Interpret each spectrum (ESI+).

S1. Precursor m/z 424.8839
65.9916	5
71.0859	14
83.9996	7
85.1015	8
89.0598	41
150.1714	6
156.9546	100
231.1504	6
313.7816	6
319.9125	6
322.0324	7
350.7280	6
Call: Low-mass fragments fit 89.0598 C4H9O2+, 85.1015 C6H13+, 71.0859 C5H11+. Possible markers: 89.0598 (polyethylene glycol unit). No formula scored well. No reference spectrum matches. It comes off at 1723 s.

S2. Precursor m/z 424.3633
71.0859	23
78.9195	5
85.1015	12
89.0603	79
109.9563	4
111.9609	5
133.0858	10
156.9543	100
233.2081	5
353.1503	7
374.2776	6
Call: Ion formula probably C22H50NO6+. Class: Organooxygen compounds. Estimated probability 0.78. It comes off at 1658 s.
Annotated peaks: m/z 85.1015 C6H13+; m/z 71.0859 C5H11+

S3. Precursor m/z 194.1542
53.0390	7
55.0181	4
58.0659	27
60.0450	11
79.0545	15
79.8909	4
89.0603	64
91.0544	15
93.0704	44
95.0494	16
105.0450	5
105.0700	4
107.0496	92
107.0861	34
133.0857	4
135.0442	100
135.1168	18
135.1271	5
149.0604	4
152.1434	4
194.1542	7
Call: Composition C12H20NO+; not identified further. Estimated probability 0.97. It comes off at 1666 s.
Annotated peaks: m/z 194.1542 precursor; m/z 152.1434 C10H18N+ (C2H2O lost); m/z 135.1168 C10H15+ (C2H5NO lost); m/z 107.0861 C8H11+ (C4H9NO lost); m/z 107.0496 C7H7O+ (C5H13N lost); m/z 105.0700 C8H9+ (C4H11NO lost); m/z 95.0494 C6H7O+ (C6H13N lost); m/z 93.0704 C7H9+; m/z 91.0544 C7H7+; m/z 79.0545 C6H7+; m/z 60.0450 C2H6NO+; m/z 58.0659 C3H8N+; m/z 53.0390 C4H5+

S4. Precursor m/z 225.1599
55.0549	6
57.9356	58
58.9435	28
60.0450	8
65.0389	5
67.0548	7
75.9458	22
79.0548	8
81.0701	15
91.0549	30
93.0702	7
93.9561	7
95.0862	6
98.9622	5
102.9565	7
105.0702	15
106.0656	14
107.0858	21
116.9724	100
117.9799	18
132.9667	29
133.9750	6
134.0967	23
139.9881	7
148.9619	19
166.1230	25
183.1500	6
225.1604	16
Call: Losses from the precursor: C3H9NO2 to 134.0967. Low-mass fragments fit 166.1230 C10H16NO+, 134.0967 C9H12N+, 107.0858 C8H11+, 106.0656 C7H8N+, 105.0702 C8H9+, 95.0862 C7H11+, 93.0702 C7H9+, 91.0549 C7H7+, 81.0701 C6H9+, 79.0548 C6H7+, 67.0548 C5H7+, 65.0389 C5H5+, 60.0450 C2H6NO+. Possible markers: 91.0549 (benzyl or tropylium). No formula scored well. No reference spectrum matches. It comes off at 1652 s.

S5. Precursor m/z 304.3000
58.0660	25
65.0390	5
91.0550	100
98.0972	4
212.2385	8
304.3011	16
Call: [M]+ of C21H38N; probably Benzododecinium, CCCCCCCCCCCC[N+](C)(C)Cc1ccccc1 or a near isomer. Class: Benzene and substituted derivatives. Estimated probability 0.79. It comes off at 1764 s.
Annotated peaks: m/z 304.3011 precursor; m/z 212.2385 C14H30N+ (C7H8 lost); m/z 91.0550 C7H7+; m/z 65.0390 C5H5+; m/z 58.0660 C3H8N+
Structure candidates for C21H38N [M]+, most likely first: Benzododecinium, CCCCCCCCCCCC[N+](C)(C)Cc1ccccc1 79%; none of these 21%

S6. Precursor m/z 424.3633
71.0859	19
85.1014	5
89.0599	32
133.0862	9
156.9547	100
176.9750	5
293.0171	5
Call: Ion formula probably C22H50NO6+. Much of the strong signal is not assigned to this ion. It comes off at 1697 s.

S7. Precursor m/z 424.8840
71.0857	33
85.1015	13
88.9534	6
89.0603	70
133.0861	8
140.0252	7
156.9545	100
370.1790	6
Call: Low-mass fragments fit 133.0861 C6H13O3+, 89.0603 C4H9O2+, 85.1015 C6H13+, 71.0857 C5H11+. Possible markers: 89.0603 (polyethylene glycol unit). No formula scored well. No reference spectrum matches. It comes off at 1672 s.

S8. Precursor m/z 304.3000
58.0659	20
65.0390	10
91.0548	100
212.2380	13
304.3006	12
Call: [M]+ of C21H38N; probably Benzododecinium, CCCCCCCCCCCC[N+](C)(C)Cc1ccccc1 or a near isomer. Class: Benzene and substituted derivatives. Estimated probability 0.79. It comes off at 1703 s.
Annotated peaks: m/z 304.3006 precursor; m/z 212.2380 C14H30N+ (C7H8 lost); m/z 91.0548 C7H7+; m/z 65.0390 C5H5+; m/z 58.0659 C3H8N+
Structure candidates for C21H38N [M]+, most likely first: Benzododecinium, CCCCCCCCCCCC[N+](C)(C)Cc1ccccc1 79%; none of these 21%

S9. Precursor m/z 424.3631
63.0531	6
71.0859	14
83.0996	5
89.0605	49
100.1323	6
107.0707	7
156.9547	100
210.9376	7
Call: Ion formula probably C22H50NO6+. Much of the strong signal is not assigned to this ion. It comes off at 1778 s.

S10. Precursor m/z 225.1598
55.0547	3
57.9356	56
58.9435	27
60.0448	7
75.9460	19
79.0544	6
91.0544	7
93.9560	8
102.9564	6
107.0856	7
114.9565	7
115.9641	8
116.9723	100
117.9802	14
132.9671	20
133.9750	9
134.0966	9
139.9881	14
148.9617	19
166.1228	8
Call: Low-mass fragments fit 166.1228 C10H16NO+, 134.0966 C9H12N+, 107.0856 C8H11+, 91.0544 C7H7+, 79.0544 C6H7+, 60.0448 C2H6NO+. No formula scored well. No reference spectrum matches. It comes off at 1718 s.

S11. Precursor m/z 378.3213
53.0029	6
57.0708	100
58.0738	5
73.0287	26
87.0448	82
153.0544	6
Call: [M+NH4]+ of C20H40O5; a weak lead is 2-[2-(2-dodecoxyethoxy)ethoxy]ethyl acetate, CCCCCCCCCCCCOCCOCCOCCOC(C)=O or something close to it. Estimated probability 0.53. It comes off at 1670 s.
Annotated peaks: m/z 87.0448 C4H7O2+; m/z 73.0287 C3H5O2+; m/z 57.0708 C4H9+; m/z 53.0029 C3HO+
Structure candidates for C20H40O5 [M+NH4]+, most likely first: 2-[2-(2-dodecoxyethoxy)ethoxy]ethyl acetate, CCCCCCCCCCCCOCCOCCOCCOC(C)=O 53%; none of these 47%

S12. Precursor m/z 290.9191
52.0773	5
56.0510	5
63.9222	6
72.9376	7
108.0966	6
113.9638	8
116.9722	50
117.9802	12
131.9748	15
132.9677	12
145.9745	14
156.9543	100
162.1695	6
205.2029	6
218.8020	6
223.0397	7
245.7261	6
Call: Reads as inorganic or metal-containing ion. Estimated probability 0.80. It comes off at 1686 s.

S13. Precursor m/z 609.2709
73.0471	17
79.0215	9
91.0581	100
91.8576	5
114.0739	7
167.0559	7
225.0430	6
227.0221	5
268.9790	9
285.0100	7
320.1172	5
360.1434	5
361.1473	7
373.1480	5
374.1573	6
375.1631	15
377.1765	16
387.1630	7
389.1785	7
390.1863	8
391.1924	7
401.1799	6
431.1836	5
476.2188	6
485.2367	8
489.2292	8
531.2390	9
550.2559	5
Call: Candidate ion formulas, none certain: C29H46NaO10S+ (81% of fragment height). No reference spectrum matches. It comes off at 1659 s.

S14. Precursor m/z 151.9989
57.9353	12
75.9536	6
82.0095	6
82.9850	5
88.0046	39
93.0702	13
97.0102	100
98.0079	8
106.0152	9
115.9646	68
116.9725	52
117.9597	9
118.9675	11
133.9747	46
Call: Reads as inorganic or metal-containing ion. Estimated probability 0.80. It comes off at 1660 s.

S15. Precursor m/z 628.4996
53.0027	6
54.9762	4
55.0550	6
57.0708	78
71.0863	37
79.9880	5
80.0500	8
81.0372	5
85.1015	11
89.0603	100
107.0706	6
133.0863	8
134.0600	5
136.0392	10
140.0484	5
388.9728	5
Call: [M+NH4]+ of C32H66O10; a weak lead is CCCCCCCCCCCCCCOCCOCCOCCOCCOCCOCCOCCOCCOCCO or something close to it. Class: Organooxygen compounds. Estimated probability 0.52. It comes off at 1674 s.
Annotated peaks: m/z 133.0863 C6H13O3+; m/z 107.0706 C4H11O3+; m/z 89.0603 C4H9O2+; m/z 85.1015 C6H13+; m/z 71.0863 C5H11+; m/z 57.0708 C4H9+; m/z 55.0550 C4H7+; m/z 53.0027 C3HO+
Structure candidates for C32H66O10 [M+NH4]+, most likely first: CCCCCCCCCCCCCCOCCOCCOCCOCCOCCOCCOCCOCCOCCO 52%; CCCCCCCCCCCCOCCCCOCCOCCOCCOCCOCCOCCOCCOCCO 3%; none of these 45%

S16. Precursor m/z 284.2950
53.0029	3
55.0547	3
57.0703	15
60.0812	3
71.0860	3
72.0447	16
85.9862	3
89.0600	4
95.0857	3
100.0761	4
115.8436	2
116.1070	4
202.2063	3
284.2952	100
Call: [M+H]+ of C18H37NO; a weak lead is N,N-dimethylhexadecanamide, CCCCCCCCCCCCCCCC(=O)N(C)C or something close to it. Estimated probability 0.58. It comes off at 1733 s.
Annotated peaks: m/z 284.2952 precursor; m/z 116.1070 C6H14NO+; m/z 100.0761 C5H10NO+; m/z 95.0857 C7H11+; m/z 72.0447 C3H6NO+; m/z 71.0860 C5H11+; m/z 60.0812 C3H10N+; m/z 57.0703 C4H9+; m/z 55.0547 C4H7+
Structure candidates for C18H37NO [M+H]+, most likely first: N,N-dimethylhexadecanamide, CCCCCCCCCCCCCCCC(=O)N(C)C 58%; none of these 42%

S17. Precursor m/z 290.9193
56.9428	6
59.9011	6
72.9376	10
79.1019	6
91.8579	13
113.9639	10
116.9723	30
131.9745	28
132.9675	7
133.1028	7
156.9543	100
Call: Reads as inorganic or metal-containing ion. Estimated probability 0.80. It comes off at 1663 s.

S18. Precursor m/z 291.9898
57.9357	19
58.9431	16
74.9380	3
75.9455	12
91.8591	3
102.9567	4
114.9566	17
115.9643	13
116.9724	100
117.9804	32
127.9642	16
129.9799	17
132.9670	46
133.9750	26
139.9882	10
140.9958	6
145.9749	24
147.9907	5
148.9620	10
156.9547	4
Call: Reads as inorganic or metal-containing ion. Estimated probability 0.80. It comes off at 1705 s.

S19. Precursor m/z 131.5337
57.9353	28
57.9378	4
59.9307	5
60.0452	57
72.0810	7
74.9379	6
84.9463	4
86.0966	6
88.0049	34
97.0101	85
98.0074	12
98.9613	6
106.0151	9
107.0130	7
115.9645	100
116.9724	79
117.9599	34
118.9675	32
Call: No formula scored well. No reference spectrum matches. It comes off at 1751 s.

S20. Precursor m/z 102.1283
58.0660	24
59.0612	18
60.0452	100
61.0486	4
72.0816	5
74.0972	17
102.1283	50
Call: Composition C6H16N+; not identified further. Much of the strong signal is not assigned to this ion. It comes off at 1674 s.

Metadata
MS platform: Thermo-Fisher Q-Orbitrap MS/MS
Preparation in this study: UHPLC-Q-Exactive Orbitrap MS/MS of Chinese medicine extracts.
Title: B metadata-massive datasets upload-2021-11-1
